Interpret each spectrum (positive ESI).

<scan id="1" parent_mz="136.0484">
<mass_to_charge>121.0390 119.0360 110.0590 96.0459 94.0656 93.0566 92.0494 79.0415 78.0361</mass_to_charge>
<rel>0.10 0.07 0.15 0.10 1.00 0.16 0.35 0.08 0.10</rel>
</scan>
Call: By mass alone: 92.0494 C6H6N+. No confident formula. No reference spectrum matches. It comes off at 0.3 min.

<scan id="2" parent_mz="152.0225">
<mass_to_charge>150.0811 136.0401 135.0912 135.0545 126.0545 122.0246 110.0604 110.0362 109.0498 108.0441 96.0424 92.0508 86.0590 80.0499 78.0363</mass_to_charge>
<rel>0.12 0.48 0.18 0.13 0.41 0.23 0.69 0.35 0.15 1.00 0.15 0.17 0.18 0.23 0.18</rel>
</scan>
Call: No confident formula. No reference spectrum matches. It comes off at 0.3 min.

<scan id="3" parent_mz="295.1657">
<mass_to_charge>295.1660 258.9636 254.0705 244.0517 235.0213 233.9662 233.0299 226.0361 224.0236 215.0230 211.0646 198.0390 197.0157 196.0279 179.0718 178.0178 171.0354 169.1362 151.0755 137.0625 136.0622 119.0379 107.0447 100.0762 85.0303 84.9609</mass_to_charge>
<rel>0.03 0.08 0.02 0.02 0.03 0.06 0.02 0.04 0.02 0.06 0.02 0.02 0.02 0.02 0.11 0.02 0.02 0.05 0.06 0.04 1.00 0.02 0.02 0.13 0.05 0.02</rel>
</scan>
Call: Best ion formula, uncertain: C15H23N2O4+. The call may need more than this one scan. It comes off at 1.0 min.

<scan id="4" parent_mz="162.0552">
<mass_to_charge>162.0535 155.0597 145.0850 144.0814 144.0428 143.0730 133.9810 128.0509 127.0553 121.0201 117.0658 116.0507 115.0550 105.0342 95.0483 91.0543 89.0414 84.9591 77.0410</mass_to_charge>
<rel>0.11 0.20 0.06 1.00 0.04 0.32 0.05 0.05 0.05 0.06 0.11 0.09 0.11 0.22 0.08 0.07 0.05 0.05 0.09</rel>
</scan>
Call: Composition C9H8NO2+; not identified further. This scan alone may not settle the call. Much of the strong signal is not assigned to this ion. It comes off at 1.4 min.

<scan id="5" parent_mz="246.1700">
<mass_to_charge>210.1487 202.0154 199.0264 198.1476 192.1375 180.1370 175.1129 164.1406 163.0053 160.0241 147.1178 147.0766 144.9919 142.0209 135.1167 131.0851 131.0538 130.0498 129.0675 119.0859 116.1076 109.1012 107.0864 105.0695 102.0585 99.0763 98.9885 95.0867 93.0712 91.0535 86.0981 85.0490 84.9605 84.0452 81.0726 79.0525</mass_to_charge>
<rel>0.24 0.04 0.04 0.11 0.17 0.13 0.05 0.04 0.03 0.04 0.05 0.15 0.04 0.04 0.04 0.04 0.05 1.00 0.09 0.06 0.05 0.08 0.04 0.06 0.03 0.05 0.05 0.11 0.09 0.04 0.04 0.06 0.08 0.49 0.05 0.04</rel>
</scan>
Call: Composition C12H24NO4+; not identified further. This scan alone may not settle the call. It comes off at 2.6 min.
Assigned peaks: m/z 84.0452 C4H6NO+; m/z 95.0867 C7H11+; m/z 105.0695 C8H9+; m/z 107.0864 C8H11+; m/z 109.1012 C8H13+; m/z 116.1076 C6H14NO+; m/z 119.0859 C9H11+; m/z 130.0498 C5H8NO3+; m/z 135.1167 C10H15+; m/z 147.1178 C11H15+ (loss of CH9NO4); m/z 175.1129 C12H15O+ (loss of H9NO3); m/z 210.1487 C12H20NO2+ (loss of 2 H2O)

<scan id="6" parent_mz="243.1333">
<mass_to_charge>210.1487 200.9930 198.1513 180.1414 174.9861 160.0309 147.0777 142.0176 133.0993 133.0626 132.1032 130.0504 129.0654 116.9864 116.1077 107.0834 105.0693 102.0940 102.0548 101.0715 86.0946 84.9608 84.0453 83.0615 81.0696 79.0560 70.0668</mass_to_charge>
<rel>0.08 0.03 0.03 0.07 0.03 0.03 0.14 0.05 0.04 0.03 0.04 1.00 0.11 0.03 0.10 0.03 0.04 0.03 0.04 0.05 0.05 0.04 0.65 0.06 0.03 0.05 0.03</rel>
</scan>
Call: C11H19N2O4+; most likely C11H18N2O4 as [M+H]+. No structure assigned. This scan alone may not settle the call. It comes off at 2.6 min.
Assigned peaks: m/z 83.0615 C4H7N2+; m/z 84.0453 C4H6NO+; m/z 101.0715 C4H9N2O+; m/z 116.1077 C6H14NO+; m/z 129.0654 C5H9N2O2+; m/z 130.0504 C5H8NO3+; m/z 132.1032 C6H14NO2+; m/z 147.0777 C5H11N2O3+ (loss of C6H8O)
Possible structures for C11H18N2O4 [M+H]+ (probability): 5-amino-2-(hex-2-enoylamino)-5-oxopentanoic acid, CCCC=CC(=O)NC(CCC(N)=O)C(=O)O (in silico) (14%); other (86%)

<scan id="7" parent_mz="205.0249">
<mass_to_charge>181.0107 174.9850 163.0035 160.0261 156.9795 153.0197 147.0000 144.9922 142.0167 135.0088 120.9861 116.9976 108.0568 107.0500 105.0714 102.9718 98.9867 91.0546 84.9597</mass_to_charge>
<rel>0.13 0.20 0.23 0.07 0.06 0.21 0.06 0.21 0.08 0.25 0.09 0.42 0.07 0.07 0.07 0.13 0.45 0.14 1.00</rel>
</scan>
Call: By mass alone: 91.0546 C7H7+. No confident formula. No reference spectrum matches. It comes off at 2.6 min.

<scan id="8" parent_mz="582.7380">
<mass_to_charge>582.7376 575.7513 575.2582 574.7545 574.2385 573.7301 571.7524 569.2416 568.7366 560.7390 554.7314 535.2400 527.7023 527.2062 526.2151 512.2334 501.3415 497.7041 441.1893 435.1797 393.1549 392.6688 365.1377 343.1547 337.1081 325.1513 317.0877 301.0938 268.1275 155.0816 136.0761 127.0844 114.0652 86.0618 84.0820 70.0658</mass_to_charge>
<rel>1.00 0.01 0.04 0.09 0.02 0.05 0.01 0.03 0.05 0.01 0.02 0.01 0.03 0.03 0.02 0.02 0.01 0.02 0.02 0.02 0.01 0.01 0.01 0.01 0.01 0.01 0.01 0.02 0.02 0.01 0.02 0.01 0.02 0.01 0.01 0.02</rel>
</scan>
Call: By mass alone: 136.0761 C8H10NO+, 70.0658 C4H8N+. Commonly read as 136.0761 (tyrosine immonium), 70.0658 (proline immonium), though other structures fit. No confident formula. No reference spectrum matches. It comes off at 2.8 min.

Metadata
Organism or sample type: Homo sapiens
Acquired on: impact
Method: C18 RP-UHPLC, positive mode, Bruker Maxis Impact
Clinical group: type 1 diabetes
Material: Urine
Project: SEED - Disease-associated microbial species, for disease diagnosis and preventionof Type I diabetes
